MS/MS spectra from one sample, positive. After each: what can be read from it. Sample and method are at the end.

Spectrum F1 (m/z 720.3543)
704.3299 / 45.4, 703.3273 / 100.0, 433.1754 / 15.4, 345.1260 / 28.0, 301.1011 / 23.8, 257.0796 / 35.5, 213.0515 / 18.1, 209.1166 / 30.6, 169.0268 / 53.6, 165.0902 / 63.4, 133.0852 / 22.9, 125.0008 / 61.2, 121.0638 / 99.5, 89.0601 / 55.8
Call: Fragments with one fitting formula: 89.0601 C4H9O2+. Possible markers: 89.0601 (polyethylene glycol unit). Formula: undetermined. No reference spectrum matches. Retention 324 s. CE 30.

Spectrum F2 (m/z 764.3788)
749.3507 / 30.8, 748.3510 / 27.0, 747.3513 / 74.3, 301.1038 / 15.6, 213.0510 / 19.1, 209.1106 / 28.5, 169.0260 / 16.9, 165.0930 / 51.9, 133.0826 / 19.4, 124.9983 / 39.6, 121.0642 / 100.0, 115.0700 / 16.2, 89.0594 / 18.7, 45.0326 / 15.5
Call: Fragments with one fitting formula: 89.0594 C4H9O2+. Possible markers: 89.0594 (polyethylene glycol unit). Formula: undetermined. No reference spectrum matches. Retention 325 s. CE 30.

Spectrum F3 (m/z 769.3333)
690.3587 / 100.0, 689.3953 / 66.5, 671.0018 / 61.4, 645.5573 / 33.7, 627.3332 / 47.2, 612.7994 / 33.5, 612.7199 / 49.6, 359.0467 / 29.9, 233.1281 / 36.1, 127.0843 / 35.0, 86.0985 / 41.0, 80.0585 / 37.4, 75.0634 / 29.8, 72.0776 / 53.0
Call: Formula: undetermined. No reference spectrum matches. Retention 326 s. CE 30.

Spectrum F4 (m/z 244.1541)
122.0670 / 6.1, 121.0642 / 36.2 C8H9O+, 103.0543 / 17.7 C8H7+, 95.0496 / 2.9, 94.0726 / 4.1, 93.0708 / 45.4 C7H9+, 92.0557 / 4.0, 91.0546 / 31.1 C7H7+, 89.0589 / 6.1 C4H9O2+, 78.0421 / 10.1, 77.1103 / 4.3, 77.0385 / 100.0 C6H5+, 56.9658 / 4.4, 45.0341 / 91.9 C2H5O+
Call: [M+NH4]+ of C12H18O4; best candidate, uncertain: 2-[2-(2-phenoxyethoxy)ethoxy]ethanol, OCCOCCOCCOc1ccccc1. Retention 329 s. CE 30.
Ranked candidates for C12H18O4 [M+NH4]+: 2-[2-(2-phenoxyethoxy)ethoxy]ethanol, OCCOCCOCCOc1ccccc1 0.65; other 0.35

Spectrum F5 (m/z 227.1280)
121.0662 / 12.5, 103.0531 / 4.9, 94.0759 / 5.2, 93.0670 / 22.9, 91.0527 / 37.2, 78.0779 / 4.3, 78.0421 / 11.5, 77.1104 / 4.2, 77.0798 / 8.0, 77.0385 / 100.0 C6H5+, 75.0229 / 4.6, 57.0696 / 4.6 C4H9+, 45.0336 / 66.3 C2H5O+, 43.0517 / 4.5
Call: Ion formula probably C12H19O4+. This scan alone may not settle the call. Retention 330 s. CE 30.

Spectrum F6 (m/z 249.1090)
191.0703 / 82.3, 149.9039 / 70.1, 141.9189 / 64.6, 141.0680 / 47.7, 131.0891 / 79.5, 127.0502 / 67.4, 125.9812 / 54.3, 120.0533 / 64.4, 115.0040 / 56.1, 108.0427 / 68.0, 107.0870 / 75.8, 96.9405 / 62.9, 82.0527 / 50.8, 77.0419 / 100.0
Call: Ion formula probably C12H18NaO4+. Another ion of the same compound would help confirm this. Some main peaks are unassigned, so the spectrum may be mixed. Retention 331 s. CE 30.

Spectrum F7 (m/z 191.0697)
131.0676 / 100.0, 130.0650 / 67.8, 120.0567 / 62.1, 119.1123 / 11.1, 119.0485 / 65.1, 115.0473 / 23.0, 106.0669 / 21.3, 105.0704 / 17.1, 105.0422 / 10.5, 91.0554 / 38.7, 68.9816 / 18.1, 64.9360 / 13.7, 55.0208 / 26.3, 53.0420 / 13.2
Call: Ion formula probably C11H11O3+. Some main peaks are unassigned, so the spectrum may be mixed. Retention 332 s. CE 30.

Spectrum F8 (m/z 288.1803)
122.0977 / 3.3, 122.0648 / 10.4, 121.1525 / 3.9, 121.0644 / 77.9 C8H9O+, 103.0542 / 16.3 C8H7+, 94.0731 / 3.8, 93.0702 / 56.9 C7H9+, 92.0593 / 3.5, 91.0538 / 22.4 C7H7+, 89.0581 / 23.8, 77.1116 / 3.5, 77.0381 / 57.9 C6H5+, 51.0216 / 4.0, 45.0339 / 100.0 C2H5O+
Call: Ion formula probably C14H26NO5+. This spectrum alone may not be enough to confirm it. Retention 334 s. CE 30.
Ranked candidates for C14H22O5 [M+NH4]+: 2-[2-[2-(2-phenoxyethoxy)ethoxy]ethoxy]ethanol, OCCOCCOCCOCCOc1ccccc1 0.33; other 0.67

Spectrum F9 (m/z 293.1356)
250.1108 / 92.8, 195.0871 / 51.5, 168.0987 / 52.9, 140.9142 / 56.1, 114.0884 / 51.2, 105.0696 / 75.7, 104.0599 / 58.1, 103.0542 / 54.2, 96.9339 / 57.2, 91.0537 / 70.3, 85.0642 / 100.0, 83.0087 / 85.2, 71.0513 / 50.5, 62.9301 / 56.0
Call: Fragments with one fitting formula: 105.0696 C8H9+, 103.0542 C8H7+, 91.0537 C7H7+. Possible markers: 91.0537 (benzyl or tropylium). Formula: undetermined. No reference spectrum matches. Retention 335 s. CE 30.

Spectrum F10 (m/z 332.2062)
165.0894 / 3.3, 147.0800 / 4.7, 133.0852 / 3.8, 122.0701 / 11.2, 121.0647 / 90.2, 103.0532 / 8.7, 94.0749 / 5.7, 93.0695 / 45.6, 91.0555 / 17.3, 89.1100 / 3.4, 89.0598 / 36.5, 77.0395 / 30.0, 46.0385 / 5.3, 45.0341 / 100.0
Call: Formula candidates: C16H30NO6+ (score 0.72, explains 58%). If C16H30NO6+: main product ions: 147.0800 C10H11O+, 121.0647 C8H9O+, 93.0695 C7H9+, 89.0598 C4H9O2+, 77.0395 C6H5+, 45.0341 C2H5O+. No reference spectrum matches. Retention 336 s. CE 30.

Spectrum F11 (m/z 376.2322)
165.0890 / 7.1, 147.0782 / 3.5, 133.0854 / 4.5 C6H13O3+, 122.0677 / 12.3, 121.0643 / 100.0 C8H9O+, 119.0819 / 2.9, 103.0547 / 6.8 C8H7+, 94.0741 / 3.9, 93.0699 / 37.0 C7H9+, 91.0540 / 12.5 C7H7+, 89.0607 / 38.5 C4H9O2+, 77.0395 / 14.7 C6H5+, 46.0372 / 2.8, 45.0340 / 78.4 C2H5O+
Call: [M+NH4]+ of C18H30O7; best candidate, uncertain: OCCOCCOCCOCCOCCOCCOc1ccccc1. Retention 337 s. CE 30.
Ranked candidates for C18H30O7 [M+NH4]+: OCCOCCOCCOCCOCCOCCOc1ccccc1 0.62; other 0.38

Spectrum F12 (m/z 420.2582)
165.0907 / 10.7 C10H13O2+, 147.0791 / 3.6, 133.0851 / 8.5 C6H13O3+, 122.0684 / 10.0, 121.1528 / 4.1, 121.0647 / 100.0 C8H9O+, 119.0478 / 3.0, 103.0542 / 4.0, 93.0700 / 26.5 C7H9+, 91.0551 / 7.3 C7H7+, 89.0602 / 52.5 C4H9O2+, 87.0450 / 2.7, 77.0396 / 8.7 C6H5+ phenyl, 45.0343 / 65.6 C2H5O+
Call: Likely OCCOCCOCCOCCOCCOCCOCCOc1ccccc1 (C20H34O8, [M+NH4]+). Retention 338 s. CE 30.
Ranked candidates for C20H34O8 [M+NH4]+: OCCOCCOCCOCCOCCOCCOCCOc1ccccc1 0.73; other 0.27

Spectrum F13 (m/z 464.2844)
166.0965 / 3.4, 165.0884 / 15.1, 147.0812 / 8.4 C10H11O+, 134.0871 / 3.6, 133.0870 / 11.2 C6H13O3+, 122.0683 / 10.5, 121.0650 / 100.0 C8H9O+, 93.0705 / 17.8 C7H9+, 91.0564 / 6.0, 90.0646 / 2.8, 89.0601 / 56.1 C4H9O2+, 87.0433 / 7.9 C4H7O2+, 77.0392 / 4.6 C6H5+, 45.0344 / 63.2 C2H5O+
Call: [M+NH4]+ of C22H38O9; best candidate, uncertain: OCCOCCOCCOCCOCCOCCOCCOCCOc1ccccc1. Retention 339 s. CE 30.
Ranked candidates for C22H38O9 [M+NH4]+: OCCOCCOCCOCCOCCOCCOCCOCCOc1ccccc1 0.63; other 0.37

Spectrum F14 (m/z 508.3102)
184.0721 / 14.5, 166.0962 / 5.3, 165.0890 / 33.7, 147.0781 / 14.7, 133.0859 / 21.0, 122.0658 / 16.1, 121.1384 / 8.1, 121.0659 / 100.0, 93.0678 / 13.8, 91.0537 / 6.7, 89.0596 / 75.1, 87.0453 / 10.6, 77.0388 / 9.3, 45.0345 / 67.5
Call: Fragments with one fitting formula: 91.0537 C7H7+, 89.0596 C4H9O2+, 77.0388 C6H5+. Possible markers: 89.0596 (polyethylene glycol unit). Formula: undetermined. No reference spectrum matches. Retention 341 s. CE 30.

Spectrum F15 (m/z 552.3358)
165.0906 / 35.1 C10H13O2+, 149.0930 / 8.3, 147.0824 / 12.0, 133.0866 / 25.8 C6H13O3+, 122.0714 / 18.2, 121.1233 / 10.5, 121.0659 / 100.0 C8H9O+, 90.0648 / 6.7, 89.0606 / 58.9 C4H9O2+, 87.0636 / 6.5, 87.0393 / 10.8, 79.0412 / 7.8, 77.0387 / 20.6 C6H5+, 45.0329 / 39.6 C2H5O+
Call: Ion formula probably C26H50NO11+. Retention 342 s. CE 30.

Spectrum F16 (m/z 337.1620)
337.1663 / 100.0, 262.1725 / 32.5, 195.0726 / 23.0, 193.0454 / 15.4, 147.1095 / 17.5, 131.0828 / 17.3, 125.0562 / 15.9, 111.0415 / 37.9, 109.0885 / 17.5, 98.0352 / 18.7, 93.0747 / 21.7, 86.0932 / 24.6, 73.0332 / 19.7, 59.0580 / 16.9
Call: Formula: undetermined. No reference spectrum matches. Retention 343 s. CE 30.

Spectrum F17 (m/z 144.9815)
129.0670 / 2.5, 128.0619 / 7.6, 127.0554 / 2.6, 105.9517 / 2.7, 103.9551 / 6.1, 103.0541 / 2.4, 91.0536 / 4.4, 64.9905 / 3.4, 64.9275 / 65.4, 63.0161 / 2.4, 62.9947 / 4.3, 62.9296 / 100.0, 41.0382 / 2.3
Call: Likely inorganic or metal-containing ion. Retention 344 s. CE 30.

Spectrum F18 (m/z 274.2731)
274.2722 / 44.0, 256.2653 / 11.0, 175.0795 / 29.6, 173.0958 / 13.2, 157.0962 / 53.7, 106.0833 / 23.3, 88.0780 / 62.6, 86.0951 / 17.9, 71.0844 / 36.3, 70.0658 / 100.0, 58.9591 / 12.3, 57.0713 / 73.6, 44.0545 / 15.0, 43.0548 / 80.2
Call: The ion is C16H36NO2+. This scan alone may not settle the call. Retention 345 s. CE 30.

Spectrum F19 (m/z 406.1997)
213.1196 / 27.2, 212.2699 / 8.2, 212.1195 / 100.0 C13H14N3+, 195.0944 / 37.0, 149.0666 / 12.5, 120.0534 / 8.8, 119.0970 / 7.7, 119.0602 / 35.2 C7H7N2+, 94.0662 / 18.4 C6H8N+, 91.0588 / 10.5, 69.0677 / 9.1, 60.0809 / 8.5 C3H10N+, 45.0301 / 11.8, 43.0180 / 8.9
Call: Ion formula probably C26H24N5+. This scan alone may not settle the call. Retention 346 s. CE 30.

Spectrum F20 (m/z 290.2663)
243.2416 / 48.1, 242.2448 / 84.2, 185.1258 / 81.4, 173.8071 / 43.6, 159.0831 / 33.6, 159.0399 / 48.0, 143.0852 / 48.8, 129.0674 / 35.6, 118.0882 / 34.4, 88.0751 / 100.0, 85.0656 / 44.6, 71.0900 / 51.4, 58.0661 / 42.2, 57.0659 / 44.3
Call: Fragments with one fitting formula: 88.0751 C4H10NO+, 85.0656 C5H9O+, 58.0661 C3H8N+. Formula: undetermined. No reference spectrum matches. Retention 349 s. CE 30.

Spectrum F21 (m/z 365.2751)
308.2691 / 12.6, 307.2710 / 60.7 C17H36N2NaO+, 262.2090 / 14.0, 241.2299 / 20.4, 240.2334 / 100.0 C15H30NO+, 207.0902 / 9.8, 126.1090 / 9.7, 126.0553 / 78.5 C6H8NO2+, 95.0883 / 14.1, 80.0388 / 9.0, 59.0507 / 10.6, 57.0683 / 14.6, 57.0321 / 11.3, 45.0355 / 19.4
Call: Likely Lauramidopropyl betaine, CCCCCCCCCCCC(=O)NCCC[N+](C)(C)CC(=O)[O-] or a close isomer (C19H38N2O3, [M+Na]+). This scan alone may not settle the call. Retention 354 s. CE 30.
Ranked candidates for C19H38N2O3 [M+Na]+: Lauramidopropyl betaine, CCCCCCCCCCCC(=O)NCCC[N+](C)(C)CC(=O)[O-] 0.80; other 0.20

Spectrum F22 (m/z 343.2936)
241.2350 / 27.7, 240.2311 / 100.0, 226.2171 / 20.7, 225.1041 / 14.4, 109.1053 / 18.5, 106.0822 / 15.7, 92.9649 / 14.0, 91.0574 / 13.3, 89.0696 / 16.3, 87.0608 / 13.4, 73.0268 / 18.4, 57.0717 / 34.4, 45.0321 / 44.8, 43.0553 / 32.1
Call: The ion is C19H39N2O3+. This scan alone may not settle the call. Retention 357 s. CE 30.

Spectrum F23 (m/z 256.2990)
157.0625 / 7.8, 144.1729 / 14.8, 117.0652 / 6.5, 91.0545 / 9.8, 71.0859 / 63.7 C5H11+, 69.0671 / 17.7, 67.0535 / 8.8, 58.0731 / 17.8, 57.0716 / 100.0, 55.0545 / 15.1 C4H7+, 45.0334 / 18.7, 43.0549 / 98.7 C3H7+, 43.0176 / 15.4, 41.0378 / 14.5 C3H5+
Call: The ion is C17H38N+. Class: Organonitrogen compounds. Retention 358 s. CE 30.

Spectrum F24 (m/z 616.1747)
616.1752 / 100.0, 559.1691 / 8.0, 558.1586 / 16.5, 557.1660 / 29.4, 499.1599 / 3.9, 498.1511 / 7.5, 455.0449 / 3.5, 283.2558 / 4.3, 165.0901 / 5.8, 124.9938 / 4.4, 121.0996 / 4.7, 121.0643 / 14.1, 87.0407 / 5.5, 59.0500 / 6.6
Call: Fragments with one fitting formula: 59.0500 C3H7O+. Formula: undetermined. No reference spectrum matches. Retention 359 s. CE 30.

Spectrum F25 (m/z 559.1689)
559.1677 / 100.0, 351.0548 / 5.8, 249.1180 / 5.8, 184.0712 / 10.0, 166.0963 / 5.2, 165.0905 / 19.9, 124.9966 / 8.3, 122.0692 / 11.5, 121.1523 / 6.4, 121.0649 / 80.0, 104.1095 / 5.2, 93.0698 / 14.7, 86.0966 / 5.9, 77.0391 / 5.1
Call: Fragments with one fitting formula: 93.0698 C7H9+, 86.0966 C5H12N+, 77.0391 C6H5+. Formula: undetermined. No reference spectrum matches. Retention 360 s. CE 30.

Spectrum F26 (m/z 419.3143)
231.1165 / 6.6, 150.0269 / 15.6, 149.1187 / 6.7, 149.0243 / 100.0 C8H5O3+, 121.0640 / 18.9 C8H9O+, 89.0558 / 4.4, 86.1025 / 4.1, 85.1017 / 28.0 C6H13+, 72.0890 / 4.3, 71.0853 / 72.2 C5H11+, 58.0736 / 4.9, 57.0706 / 54.1 C4H9+, 45.0371 / 5.4, 43.0540 / 25.3 C3H7+
Call: [M+H]+ of C26H42O4; a weak lead is Diisononyl phthalate, CC(C)CCCCCCOC(=O)c1ccccc1C(=O)OCCCCCCC(C)C or something close to it. Retention 363 s. CE 30.
Ranked candidates for C26H42O4 [M+H]+: Diisononyl phthalate, CC(C)CCCCCCOC(=O)c1ccccc1C(=O)OCCCCCCC(C)C 0.57; Bis(3,5,5-trimethylhexyl) phthalate, CC(CCOC(=O)c1ccccc1C(=O)OCCC(C)CC(C)(C)C)CC(C)(C)C 0.08; other 0.35

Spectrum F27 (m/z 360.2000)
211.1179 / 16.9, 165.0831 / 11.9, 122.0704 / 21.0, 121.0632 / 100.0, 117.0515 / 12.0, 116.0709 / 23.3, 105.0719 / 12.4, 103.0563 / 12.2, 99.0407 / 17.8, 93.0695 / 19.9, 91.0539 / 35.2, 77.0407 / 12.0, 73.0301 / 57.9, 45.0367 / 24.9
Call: Ion formula probably C17H30NO7+. Some main peaks are unassigned, so the spectrum may be mixed. Retention 364 s. CE 30.

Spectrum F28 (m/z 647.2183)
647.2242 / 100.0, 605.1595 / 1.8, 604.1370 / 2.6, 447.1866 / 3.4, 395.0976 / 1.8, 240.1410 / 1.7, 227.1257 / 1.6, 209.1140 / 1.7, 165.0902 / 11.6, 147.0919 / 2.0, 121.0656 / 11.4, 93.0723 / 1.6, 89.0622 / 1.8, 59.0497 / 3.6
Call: Fragments with one fitting formula: 147.0919 C9H11N2+, 121.0656 C8H9O+, 59.0497 C3H7O+. Formula: undetermined. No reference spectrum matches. Retention 366 s. CE 30.

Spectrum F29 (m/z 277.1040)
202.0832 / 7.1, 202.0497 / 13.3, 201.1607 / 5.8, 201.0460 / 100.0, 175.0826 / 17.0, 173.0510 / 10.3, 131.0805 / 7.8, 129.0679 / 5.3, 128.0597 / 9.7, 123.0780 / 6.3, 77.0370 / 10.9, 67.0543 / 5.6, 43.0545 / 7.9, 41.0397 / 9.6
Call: Fragments with one fitting formula: 67.0543 C5H7+, 43.0545 C3H7+. Formula: undetermined. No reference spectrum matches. Retention 367 s. CE 30.

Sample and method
MS platform: Agilent 6530 QTOF
Method: metabolomics, positive mode, reversed phase C18, Agilent 6530 QTOF
Run type: pooled QC
This injection: chromatography: Reversed phase; Agilent ZORBAX Eclipse Plus C18 (50 x 2.1mm,1.8um); material: Blood (serum)
Title: A multi-omic census reveals obesity-associated microRNA miR-let-7 as novel instigator of adipose mitochondrial dysfunction and of intergenerational metabolic decline.
Accession: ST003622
